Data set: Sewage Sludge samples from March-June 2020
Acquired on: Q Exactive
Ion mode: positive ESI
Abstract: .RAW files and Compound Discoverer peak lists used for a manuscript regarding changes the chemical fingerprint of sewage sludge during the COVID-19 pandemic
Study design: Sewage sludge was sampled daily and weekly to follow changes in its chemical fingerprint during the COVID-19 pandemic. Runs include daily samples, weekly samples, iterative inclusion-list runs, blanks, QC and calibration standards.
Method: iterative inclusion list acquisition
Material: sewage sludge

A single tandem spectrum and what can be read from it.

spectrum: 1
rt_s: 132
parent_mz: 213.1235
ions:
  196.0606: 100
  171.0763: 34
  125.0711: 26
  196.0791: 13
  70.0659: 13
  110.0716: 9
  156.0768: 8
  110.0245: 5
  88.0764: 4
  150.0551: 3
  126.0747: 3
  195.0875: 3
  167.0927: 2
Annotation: Best ion formula, uncertain: C10H17N2O3+. This ion alone may not settle the call. Much of the strong signal is not assigned to this ion.
